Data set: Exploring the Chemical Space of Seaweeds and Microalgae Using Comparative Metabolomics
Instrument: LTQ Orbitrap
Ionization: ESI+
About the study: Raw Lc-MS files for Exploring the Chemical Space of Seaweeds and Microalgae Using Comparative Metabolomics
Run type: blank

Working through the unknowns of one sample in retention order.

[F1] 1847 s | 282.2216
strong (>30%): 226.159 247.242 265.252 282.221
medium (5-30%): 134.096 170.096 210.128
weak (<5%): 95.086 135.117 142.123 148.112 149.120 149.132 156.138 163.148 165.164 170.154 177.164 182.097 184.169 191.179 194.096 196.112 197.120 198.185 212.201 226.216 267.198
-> Precursor loses C4H8 to 226.159. Assigned ions: 226.159 C16H20N+, 210.128 C15H16N+, 170.096 C12H12N+, 134.096 C9H12N+. Ion C20H28N+, likely [M+H]+ of C20H27N; structure open.

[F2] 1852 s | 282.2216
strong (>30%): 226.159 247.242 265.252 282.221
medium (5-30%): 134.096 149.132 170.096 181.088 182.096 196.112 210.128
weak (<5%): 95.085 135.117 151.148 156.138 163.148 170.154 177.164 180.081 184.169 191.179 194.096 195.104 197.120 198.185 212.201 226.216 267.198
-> Precursor loses C4H8 to 226.159. Fragment formulas: 226.159 C16H20N+, 170.096 C12H12N+, 134.096 C9H12N+. Ion C20H28N+, likely [M+H]+ of C20H27N; structure open.

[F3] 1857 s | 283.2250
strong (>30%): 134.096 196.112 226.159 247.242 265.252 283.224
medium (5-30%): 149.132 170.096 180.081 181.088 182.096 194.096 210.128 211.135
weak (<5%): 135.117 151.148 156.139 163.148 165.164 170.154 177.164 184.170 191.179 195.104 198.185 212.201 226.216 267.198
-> The ion is C20H28N+. The selected precursor is its M+1 isotope peak.

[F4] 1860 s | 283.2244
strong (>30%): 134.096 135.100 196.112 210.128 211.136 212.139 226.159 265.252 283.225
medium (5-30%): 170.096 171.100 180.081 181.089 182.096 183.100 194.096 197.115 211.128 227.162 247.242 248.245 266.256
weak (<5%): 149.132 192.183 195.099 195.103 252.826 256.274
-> Ion C20H28N+, likely [M+H]+ of C20H27N; structure open. The selected precursor is its M+1 isotope peak. Estimated probability 0.76.

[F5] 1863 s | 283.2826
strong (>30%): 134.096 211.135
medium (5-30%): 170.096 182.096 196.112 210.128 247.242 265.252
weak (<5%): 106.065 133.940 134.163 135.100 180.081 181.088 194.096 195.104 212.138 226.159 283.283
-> Best ion formula, uncertain: C18H36NO+. The selected precursor is its M+1 isotope peak.

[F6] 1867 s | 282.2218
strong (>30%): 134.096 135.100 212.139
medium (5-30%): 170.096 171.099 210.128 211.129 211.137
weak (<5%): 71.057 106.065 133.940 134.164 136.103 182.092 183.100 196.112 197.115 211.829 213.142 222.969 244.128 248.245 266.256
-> Fragment formulas: 210.128 C15H16N+, 170.096 C12H12N+, 134.096 C9H12N+. Ion C20H28N+, likely [M+H]+ of C20H27N; structure open. Some main peaks are unassigned, so the spectrum may be mixed.

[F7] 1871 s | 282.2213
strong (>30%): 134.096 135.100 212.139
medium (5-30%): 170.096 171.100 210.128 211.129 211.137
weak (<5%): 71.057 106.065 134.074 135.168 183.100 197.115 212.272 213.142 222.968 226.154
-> Fragments: 210.128 C15H16N+, 170.096 C12H12N+, 134.096 C9H12N+. Ion C20H28N+, likely [M+H]+ of C20H27N; structure open. Some main peaks are unassigned, so the spectrum may be mixed.

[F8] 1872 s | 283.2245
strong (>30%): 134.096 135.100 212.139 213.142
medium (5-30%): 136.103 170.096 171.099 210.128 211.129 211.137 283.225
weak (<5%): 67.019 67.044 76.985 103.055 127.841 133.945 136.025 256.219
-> Best ion formula, uncertain: C20H28N+. The selected precursor is its M+1 isotope peak.

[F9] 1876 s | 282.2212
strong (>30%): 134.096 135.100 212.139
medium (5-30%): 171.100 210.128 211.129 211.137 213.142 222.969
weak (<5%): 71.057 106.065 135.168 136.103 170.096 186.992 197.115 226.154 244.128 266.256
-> Peaks explained: 210.128 C15H16N+, 170.096 C12H12N+, 134.096 C9H12N+. Ion C20H28N+, likely [M+H]+ of C20H27N; structure open. Some main peaks are unassigned, so the spectrum may be mixed.

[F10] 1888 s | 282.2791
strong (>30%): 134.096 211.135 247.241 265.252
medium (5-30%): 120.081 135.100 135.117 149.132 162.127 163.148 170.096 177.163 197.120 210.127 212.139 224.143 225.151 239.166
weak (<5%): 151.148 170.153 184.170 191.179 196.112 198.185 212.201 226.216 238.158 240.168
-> Precursor loses NH3 to 265.252, H2O + NH3 to 247.241. The ion is C18H36NO+. A better scan would help confirm this.

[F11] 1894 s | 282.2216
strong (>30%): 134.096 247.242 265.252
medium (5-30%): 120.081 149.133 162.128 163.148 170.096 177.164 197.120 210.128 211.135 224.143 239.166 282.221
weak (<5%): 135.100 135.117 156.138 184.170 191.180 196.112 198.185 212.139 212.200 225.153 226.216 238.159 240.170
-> Assigned ions: 224.143 C16H18N+, 210.128 C15H16N+, 162.128 C11H16N+, 149.133 C11H17+, 134.096 C9H12N+, 120.081 C8H10N+. Ion C20H28N+, likely [M+H]+ of C20H27N; structure open. Some main peaks are unassigned, so the spectrum may be mixed.

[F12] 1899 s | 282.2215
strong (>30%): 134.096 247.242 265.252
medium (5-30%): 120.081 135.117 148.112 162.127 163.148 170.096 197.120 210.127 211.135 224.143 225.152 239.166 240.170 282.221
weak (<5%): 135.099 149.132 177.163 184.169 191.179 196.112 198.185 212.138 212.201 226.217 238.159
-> Fragment formulas: 210.127 C15H16N+, 134.096 C9H12N+. Ion C20H28N+, likely [M+H]+ of C20H27N; structure open. Some main peaks are unassigned, so the spectrum may be mixed.

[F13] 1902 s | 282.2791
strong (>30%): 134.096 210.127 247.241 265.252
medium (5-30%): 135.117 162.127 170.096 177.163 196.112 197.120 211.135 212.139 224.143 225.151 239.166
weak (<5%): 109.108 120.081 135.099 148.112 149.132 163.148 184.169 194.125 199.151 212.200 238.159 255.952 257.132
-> Precursor loses NH3 to 265.252, H2O + NH3 to 247.241. The ion is C18H36NO+. A better scan would help confirm this. Estimated probability 0.95.

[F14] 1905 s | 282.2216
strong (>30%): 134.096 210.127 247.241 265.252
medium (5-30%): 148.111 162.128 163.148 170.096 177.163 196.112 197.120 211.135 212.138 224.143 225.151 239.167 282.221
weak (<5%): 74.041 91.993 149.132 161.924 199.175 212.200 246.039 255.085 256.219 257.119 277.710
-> Fragment formulas: 224.143 C16H18N+, 210.127 C15H16N+, 196.112 C14H14N+, 170.096 C12H12N+, 162.128 C11H16N+, 134.096 C9H12N+. Ion C20H28N+, likely [M+H]+ of C20H27N; structure open. Some main peaks are unassigned, so the spectrum may be mixed.

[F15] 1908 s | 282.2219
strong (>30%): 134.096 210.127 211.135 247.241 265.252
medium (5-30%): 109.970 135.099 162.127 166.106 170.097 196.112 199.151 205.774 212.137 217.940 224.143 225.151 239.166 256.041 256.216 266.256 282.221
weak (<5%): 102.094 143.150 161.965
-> Fragments: 224.143 C16H18N+, 210.127 C15H16N+, 196.112 C14H14N+, 170.097 C12H12N+, 162.127 C11H16N+, 134.096 C9H12N+. Ion C20H28N+, likely [M+H]+ of C20H27N; structure open. Estimated probability 0.94.

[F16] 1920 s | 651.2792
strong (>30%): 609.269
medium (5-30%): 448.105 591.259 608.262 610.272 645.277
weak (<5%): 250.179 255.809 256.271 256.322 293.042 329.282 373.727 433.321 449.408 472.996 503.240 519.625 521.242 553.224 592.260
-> Precursor loses C2H2O to 609.269, C2H4O2 to 591.259. No confident formula. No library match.

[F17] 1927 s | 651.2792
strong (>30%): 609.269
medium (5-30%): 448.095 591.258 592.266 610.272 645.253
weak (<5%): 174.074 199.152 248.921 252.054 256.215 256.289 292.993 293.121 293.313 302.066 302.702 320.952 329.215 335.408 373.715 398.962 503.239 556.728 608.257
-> Precursor loses C2H2O to 609.269, C2H4O2 to 591.258. No confident formula. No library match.

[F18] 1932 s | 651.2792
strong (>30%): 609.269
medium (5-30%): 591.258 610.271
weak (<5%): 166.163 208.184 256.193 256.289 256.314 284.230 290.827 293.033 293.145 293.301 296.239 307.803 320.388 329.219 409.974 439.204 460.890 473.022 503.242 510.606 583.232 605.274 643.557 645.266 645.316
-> Precursor loses C2H2O to 609.269, C2H4O2 to 591.258. Formula candidates: C35H40N4NaO7+ 0.10. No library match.

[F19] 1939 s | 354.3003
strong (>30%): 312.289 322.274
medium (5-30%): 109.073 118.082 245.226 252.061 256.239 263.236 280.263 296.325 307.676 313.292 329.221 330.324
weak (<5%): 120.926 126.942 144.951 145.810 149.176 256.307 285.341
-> Precursor loses CH4O to 322.274, C2H2O to 312.289, C3H9NO2 to 263.236. Best ion formula, uncertain: C21H40NO3+. The call may need more than this one scan. Estimated probability 0.69.
